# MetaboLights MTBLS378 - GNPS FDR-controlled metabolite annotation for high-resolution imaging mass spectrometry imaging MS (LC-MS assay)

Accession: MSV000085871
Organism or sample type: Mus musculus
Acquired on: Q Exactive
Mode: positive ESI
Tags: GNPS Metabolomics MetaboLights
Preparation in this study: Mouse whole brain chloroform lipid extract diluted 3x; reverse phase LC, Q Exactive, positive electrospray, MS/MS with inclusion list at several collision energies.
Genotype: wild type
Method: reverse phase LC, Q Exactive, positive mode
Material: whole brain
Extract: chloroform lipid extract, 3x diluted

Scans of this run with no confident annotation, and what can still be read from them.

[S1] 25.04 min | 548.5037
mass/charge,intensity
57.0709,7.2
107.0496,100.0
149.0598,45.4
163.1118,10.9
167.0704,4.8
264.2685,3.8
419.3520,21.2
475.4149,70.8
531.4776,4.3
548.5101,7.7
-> Likely Irganox 1076, CCCCCCCCCCCCCCCCCCOC(=O)CCc1cc(C(C)(C)C)c(O)c(C(C)(C)C)c1 or a close isomer (C35H62O3, [M+NH4]+). Class: Fatty Acyls.
Candidates for C35H62O3 [M+NH4]+, with the chance of each: Irganox 1076, CCCCCCCCCCCCCCCCCCOC(=O)CCc1cc(C(C)(C)C)c(O)c(C(C)(C)C)c1, p=72%; octadecyl 3-(2,3-ditert-butyl-4-hydroxyphenyl)propanoate, CCCCCCCCCCCCCCCCCCOC(=O)CCc1ccc(O)c(C(C)(C)C)c1C(C)(C)C, p=5%; other, p=23%
Peaks: 548.5101 C35H66NO3+ precursor; 531.4776 C35H63O3+ loss of NH3; 475.4149 C31H55O3+ loss of C4H11N; 419.3520 C27H47O3+; 167.0704 C9H11O3+; 163.1118 C11H15O+; 149.0598 C9H9O2+; 107.0496 C7H7O+; 57.0709 C4H9+

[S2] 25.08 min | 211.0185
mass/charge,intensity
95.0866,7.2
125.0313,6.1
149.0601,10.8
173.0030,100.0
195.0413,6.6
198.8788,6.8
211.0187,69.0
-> Formula candidates: C5H6ClF2N4O+ 1.00. If right, neutral C5H5ClF2N4O, [M+H]+.

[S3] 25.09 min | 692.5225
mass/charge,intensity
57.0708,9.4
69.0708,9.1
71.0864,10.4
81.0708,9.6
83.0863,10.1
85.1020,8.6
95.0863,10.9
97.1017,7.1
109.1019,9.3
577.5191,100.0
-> Ion formula C37H75NO8P+; adduct and structure open.

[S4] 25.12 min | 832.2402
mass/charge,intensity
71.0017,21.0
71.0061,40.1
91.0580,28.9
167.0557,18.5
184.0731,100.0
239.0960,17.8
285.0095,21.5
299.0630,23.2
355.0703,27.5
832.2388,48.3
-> Reads as siloxane background ion.

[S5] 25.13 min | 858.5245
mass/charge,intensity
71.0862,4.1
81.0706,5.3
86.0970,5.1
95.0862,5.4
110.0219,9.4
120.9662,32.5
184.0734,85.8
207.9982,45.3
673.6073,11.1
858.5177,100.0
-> Small ions: 95.0862 C7H11+, 86.0970 C5H12N+, 81.0706 C6H9+.

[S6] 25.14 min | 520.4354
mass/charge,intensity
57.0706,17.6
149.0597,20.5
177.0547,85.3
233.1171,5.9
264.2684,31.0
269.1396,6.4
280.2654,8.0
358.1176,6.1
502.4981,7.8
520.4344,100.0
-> Small ions: 57.0706 C4H9+.

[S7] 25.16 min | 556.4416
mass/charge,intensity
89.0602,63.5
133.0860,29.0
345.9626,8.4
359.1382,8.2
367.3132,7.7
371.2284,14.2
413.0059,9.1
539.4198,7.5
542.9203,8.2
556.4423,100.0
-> Likely Octaethylene glycol monododecyl ether, CCCCCCCCCCCCOCCOCCOCCOCCOCCOCCOCCOCCO or a close isomer (C28H58O9, [M+NH4]+). Class: Organooxygen compounds. This scan alone may not settle the call.
Candidates for C28H58O9 [M+NH4]+, with the chance of each: Octaethylene glycol monododecyl ether, CCCCCCCCCCCCOCCOCCOCCOCCOCCOCCOCCOCCO, p=70%; other, p=30%
Peaks: 556.4423 C28H62NO9+ precursor; 539.4198 C28H59O9+ loss of NH3; 371.2284 C16H35O9+; 133.0860 C6H13O3+; 89.0602 C4H9O2+

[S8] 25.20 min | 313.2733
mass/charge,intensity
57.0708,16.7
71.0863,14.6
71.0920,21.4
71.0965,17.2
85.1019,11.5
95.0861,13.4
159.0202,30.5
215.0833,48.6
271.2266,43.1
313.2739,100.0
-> Ion formula C19H37O3+; adduct and structure open.

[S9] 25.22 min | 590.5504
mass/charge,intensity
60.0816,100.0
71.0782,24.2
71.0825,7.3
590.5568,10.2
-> Tentative composition C38H72NO3+.
Peaks: 590.5568 C38H72NO3+ precursor; 60.0816 C3H10N+

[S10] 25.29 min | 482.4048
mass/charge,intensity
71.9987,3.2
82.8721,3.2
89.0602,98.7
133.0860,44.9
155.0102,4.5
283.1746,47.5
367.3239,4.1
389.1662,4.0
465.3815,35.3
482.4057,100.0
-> Ion C25H56NO7+, likely [M+NH4]+ of C25H52O7; structure open. Class: Organooxygen compounds.
Candidates for C25H52O7 [M+NH4]+, with the chance of each: CCCCCCCCCCCCCOCCOCCOCCOCCOCCOCCO, p=28%; CCCCCCCCCCCC(C)OCCOCCOCCOCCOCCOCCO (in silico), p=6%; other, p=66%
Peaks: 482.4057 C25H56NO7+ precursor; 465.3815 C25H53O7+ loss of NH3

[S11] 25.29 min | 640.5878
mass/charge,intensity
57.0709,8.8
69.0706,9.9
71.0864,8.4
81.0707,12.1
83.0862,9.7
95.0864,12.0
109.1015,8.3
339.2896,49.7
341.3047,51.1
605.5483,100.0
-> Ion formula C39H78NO5+; adduct and structure open.

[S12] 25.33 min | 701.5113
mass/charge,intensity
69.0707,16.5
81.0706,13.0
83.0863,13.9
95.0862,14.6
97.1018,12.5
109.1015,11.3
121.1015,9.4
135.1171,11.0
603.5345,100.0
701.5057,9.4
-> Ion formula C39H74O8P+; adduct and structure open.

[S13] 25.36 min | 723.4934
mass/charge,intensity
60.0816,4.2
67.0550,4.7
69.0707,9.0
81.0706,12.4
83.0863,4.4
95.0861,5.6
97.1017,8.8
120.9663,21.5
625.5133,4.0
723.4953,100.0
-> Tentative composition C39H73NaO8P+. Class: Glycerophospholipids.
Peaks: 723.4953 C39H73NaO8P+ precursor; 97.1017 C7H13+; 95.0861 C7H11+; 83.0863 C6H11+; 81.0706 C6H9+; 69.0707 C5H9+; 67.0550 C5H7+

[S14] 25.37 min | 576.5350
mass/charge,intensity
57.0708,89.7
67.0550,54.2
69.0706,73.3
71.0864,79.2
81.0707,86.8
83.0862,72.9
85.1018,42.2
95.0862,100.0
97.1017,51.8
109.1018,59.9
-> Ion C37H70NO3+, likely [M+NH4]+ of C37H66O3; structure open.
Candidates for C37H66O3 [M+NH4]+, with the chance of each: Epomusenin A, CCCCCCCCCCCCC=CCCC1OC1CCCCCCCCCCCCCCC1=CC(C)OC1=O, p=7%; CCCCCCCCCCCCCCC1OC1CCC=CCCCCCCCCCCCCC1=CC(C)OC1=O (in silico), p=4%; other, p=89%
Peaks: 109.1018 C8H13+; 97.1017 C7H13+; 95.0862 C7H11+; 85.1018 C6H13+; 83.0862 C6H11+; 81.0707 C6H9+; 71.0864 C5H11+; 69.0706 C5H9+; 67.0550 C5H7+; 57.0708 C4H9+

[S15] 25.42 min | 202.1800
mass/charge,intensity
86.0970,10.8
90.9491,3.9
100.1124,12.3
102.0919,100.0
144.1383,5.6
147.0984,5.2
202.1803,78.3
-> Ion formula C11H24NO2+; adduct and structure open.
Candidates for C11H20O2 [M+NH4]+, with the chance of each: Cyclohexyl isovalerate, CC(C)CC(=O)OC1CCCCC1, p=27%; other, p=73%
Peaks: 202.1803 C11H24NO2+ precursor; 144.1383 C8H18NO+ loss of C3H6O; 102.0919 C5H12NO+; 100.1124 C6H14N+; 86.0970 C5H12N+

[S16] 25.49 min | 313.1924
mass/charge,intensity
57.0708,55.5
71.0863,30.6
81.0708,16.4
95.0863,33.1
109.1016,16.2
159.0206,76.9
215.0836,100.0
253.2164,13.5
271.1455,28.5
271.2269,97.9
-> Tentative composition C17H30O3P+. This scan alone may not settle the call.
Peaks: 215.0836 C10H16O3P+ loss of C7H14; 159.0206 C6H8O3P+; 109.1016 C8H13+; 95.0863 C7H11+; 81.0708 C6H9+; 71.0863 C5H11+; 57.0708 C4H9+

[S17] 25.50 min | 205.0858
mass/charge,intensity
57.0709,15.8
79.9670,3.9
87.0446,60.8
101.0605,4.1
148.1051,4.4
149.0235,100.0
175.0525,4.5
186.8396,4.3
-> Likely Monobutyl phthalate, CCCCOC(=O)c1ccccc1C(=O)O or a close isomer (C12H14O4, [M+H-H2O]+).
Candidates for C12H14O4 [M+H-H2O]+, with the chance of each: Monobutyl phthalate, CCCCOC(=O)c1ccccc1C(=O)O, p=41%; other, p=59%
Peaks: 149.0235 C8H5O3+ loss of C4H8; 101.0605 C5H9O2+; 87.0446 C4H7O2+; 57.0709 C4H9+

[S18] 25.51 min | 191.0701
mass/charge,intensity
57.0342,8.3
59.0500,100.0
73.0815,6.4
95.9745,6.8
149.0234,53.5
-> Tentative composition C11H11O3+.
Candidates for C11H10O3 [M+H]+, with the chance of each: 2,12-dioxatricyclo[9.1.1.03,8]trideca-3,5,7,9-tetraen-9-ol, OC1=CC2CC(Oc3ccccc31)O2, p=14%; other, p=86%
Peaks: 149.0234 C8H5O3+ loss of C3H6; 59.0500 C3H7O+; 57.0342 C3H5O+

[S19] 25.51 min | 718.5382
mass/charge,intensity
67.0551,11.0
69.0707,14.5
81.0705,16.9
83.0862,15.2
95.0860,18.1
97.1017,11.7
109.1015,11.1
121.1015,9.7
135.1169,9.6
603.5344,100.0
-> Ion formula C39H77NO8P+; adduct and structure open.

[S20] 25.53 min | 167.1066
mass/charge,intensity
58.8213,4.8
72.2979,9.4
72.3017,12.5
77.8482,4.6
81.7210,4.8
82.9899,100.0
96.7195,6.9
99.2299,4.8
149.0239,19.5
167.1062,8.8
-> Tentative composition C10H15O2+. This scan alone may not settle the call. Some main peaks are unassigned, so the spectrum may be mixed.

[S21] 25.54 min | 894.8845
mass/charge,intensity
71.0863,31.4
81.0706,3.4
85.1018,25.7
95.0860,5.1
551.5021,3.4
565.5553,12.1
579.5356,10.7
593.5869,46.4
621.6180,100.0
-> Tentative composition C57H116NO5+.
Peaks: 621.6180 C41H81O3+; 593.5869 C39H77O3+; 95.0860 C7H11+; 85.1018 C6H13+; 71.0863 C5H11+

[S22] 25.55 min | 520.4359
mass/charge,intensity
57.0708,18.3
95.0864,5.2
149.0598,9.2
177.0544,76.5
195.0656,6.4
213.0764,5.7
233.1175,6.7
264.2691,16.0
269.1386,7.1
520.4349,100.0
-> Small ions: 95.0864 C7H11+.

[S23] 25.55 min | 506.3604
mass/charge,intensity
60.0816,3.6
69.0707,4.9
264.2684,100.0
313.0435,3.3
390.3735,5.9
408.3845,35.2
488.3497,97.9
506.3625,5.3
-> Ion formula C26H53NO6P+; adduct and structure open.

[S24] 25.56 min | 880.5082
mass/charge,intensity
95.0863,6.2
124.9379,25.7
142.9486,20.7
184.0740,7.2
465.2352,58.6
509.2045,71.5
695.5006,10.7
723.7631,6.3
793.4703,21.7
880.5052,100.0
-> Small ions: 95.0863 C7H11+.

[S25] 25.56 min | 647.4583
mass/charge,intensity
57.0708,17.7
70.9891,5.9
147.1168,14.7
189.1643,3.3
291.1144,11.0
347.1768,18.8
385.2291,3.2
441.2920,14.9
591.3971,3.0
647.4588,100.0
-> Ion C42H64O3P+, likely [M+H]+ of C42H63O3P; structure open. Class: Benzene and substituted derivatives.
Candidates for C42H63O3P [M+H]+, with the chance of each: Irgafos 168, CC(C)(C)c1ccc(OP(Oc2ccc(C(C)(C)C)cc2C(C)(C)C)Oc2ccc(C(C)(C)C)cc2C(C)(C)C)c(C(C)(C)C)c1, p=30%; tris(3,5-ditert-butylphenyl) phosphite, CC(C)(C)c1cc(OP(Oc2cc(C(C)(C)C)cc(C(C)(C)C)c2)Oc2cc(C(C)(C)C)cc(C(C)(C)C)c2)cc(C(C)(C)C)c1, p=7%; other, p=63%
Peaks: 647.4588 C42H64O3P+ precursor; 591.3971 C38H56O3P+ loss of C4H8; 189.1643 C14H21+; 147.1168 C11H15+; 57.0708 C4H9+

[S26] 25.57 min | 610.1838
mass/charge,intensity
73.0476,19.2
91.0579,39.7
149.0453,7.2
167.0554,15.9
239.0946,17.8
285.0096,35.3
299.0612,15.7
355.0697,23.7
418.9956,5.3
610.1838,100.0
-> Reads as siloxane background ion.

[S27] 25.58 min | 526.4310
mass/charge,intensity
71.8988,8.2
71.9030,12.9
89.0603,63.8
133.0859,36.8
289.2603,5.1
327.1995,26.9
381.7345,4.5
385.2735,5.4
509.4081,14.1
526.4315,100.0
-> Ion C27H60NO8+, likely [M+NH4]+ of C27H56O8; structure open. Class: Organooxygen compounds. This scan alone may not settle the call.
Peaks: 526.4315 C27H60NO8+ precursor; 509.4081 C27H57O8+ loss of NH3

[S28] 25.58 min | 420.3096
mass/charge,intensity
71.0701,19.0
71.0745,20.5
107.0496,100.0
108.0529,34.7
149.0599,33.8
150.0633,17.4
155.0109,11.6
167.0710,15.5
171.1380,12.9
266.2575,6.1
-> Tentative composition C25H42NO4+.
Peaks: 171.1380 C10H19O2+; 167.0710 C9H11O3+; 149.0599 C9H9O2+; 107.0496 C7H7O+

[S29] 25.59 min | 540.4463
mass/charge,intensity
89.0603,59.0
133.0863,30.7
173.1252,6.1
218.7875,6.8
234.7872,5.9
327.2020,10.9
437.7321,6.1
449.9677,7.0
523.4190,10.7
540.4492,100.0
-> Tentative composition C28H62NO8+. This spectrum alone may not be enough to confirm it.
Candidates for C28H58O8 [M+NH4]+, with the chance of each: Poly THF n7, OCCCCOCCCCOCCCCOCCCCOCCCCOCCCCOCCCCO, p=14%; other, p=86%
Peaks: 540.4492 C28H62NO8+ precursor; 327.2020 C14H31O8+

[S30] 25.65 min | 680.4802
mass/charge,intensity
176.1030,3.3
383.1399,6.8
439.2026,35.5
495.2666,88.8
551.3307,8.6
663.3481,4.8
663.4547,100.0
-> [M+NH4]+ of C42H63O4P, probably Tris(2,4-di-tert-butylphenyl)phosphate, CC(C)(C)c1ccc(OP(=O)(Oc2ccc(C(C)(C)C)cc2C(C)(C)C)Oc2ccc(C(C)(C)C)cc2C(C)(C)C)c(C(C)(C)C)c1. Class: Organic phosphoric acids and derivatives.
Candidates for C42H63O4P [M+NH4]+, with the chance of each: Tris(2,4-di-tert-butylphenyl)phosphate, CC(C)(C)c1ccc(OP(=O)(Oc2ccc(C(C)(C)C)cc2C(C)(C)C)Oc2ccc(C(C)(C)C)cc2C(C)(C)C)c(C(C)(C)C)c1, p=74%; other, p=26%
Peaks: 663.4547 C42H64O4P+ loss of NH3; 551.3307 C34H48O4P+; 495.2666 C30H40O4P+

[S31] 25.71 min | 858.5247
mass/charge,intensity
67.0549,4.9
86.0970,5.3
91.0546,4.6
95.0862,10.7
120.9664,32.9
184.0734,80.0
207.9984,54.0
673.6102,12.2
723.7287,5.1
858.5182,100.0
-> Small ions: 95.0862 C7H11+, 91.0546 C7H7+, 86.0970 C5H12N+, 67.0549 C5H7+.

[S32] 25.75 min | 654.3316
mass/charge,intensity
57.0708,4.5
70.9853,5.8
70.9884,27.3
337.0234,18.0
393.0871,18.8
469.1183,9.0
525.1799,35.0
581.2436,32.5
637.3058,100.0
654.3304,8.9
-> [M+NH4]+ of C33H50O8P2; best candidate, uncertain: CC(C)(C)c1ccc(OP2(=O)OCC3(CO2)COP(=O)(Oc2ccc(C(C)(C)C)cc2C(C)(C)C)OC3)c(C(C)(C)C)c1.
Candidates for C33H50O8P2 [M+NH4]+, with the chance of each: CC(C)(C)c1ccc(OP2(=O)OCC3(CO2)COP(=O)(Oc2ccc(C(C)(C)C)cc2C(C)(C)C)OC3)c(C(C)(C)C)c1, p=64%; other, p=36%
Peaks: 654.3304 C33H54NO8P2+ precursor; 637.3058 C33H51O8P2+ loss of NH3; 581.2436 C29H43O8P2+ loss of C4H11N; 469.1183 C21H27O8P2+; 393.0871 C15H23O8P2+; 57.0708 C4H9+

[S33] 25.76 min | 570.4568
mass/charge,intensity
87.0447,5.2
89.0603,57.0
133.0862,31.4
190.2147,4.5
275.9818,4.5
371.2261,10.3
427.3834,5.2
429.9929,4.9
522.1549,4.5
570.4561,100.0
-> Small ions: 133.0862 C6H13O3+, 89.0603 C4H9O2+, 87.0447 C4H7O2+.

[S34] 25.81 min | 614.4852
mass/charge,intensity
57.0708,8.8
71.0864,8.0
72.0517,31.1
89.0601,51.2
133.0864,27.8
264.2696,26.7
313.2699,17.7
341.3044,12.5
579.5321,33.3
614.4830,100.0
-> Small ions: 133.0864 C6H13O3+, 89.0601 C4H9O2+, 71.0864 C5H11+, 57.0708 C4H9+.
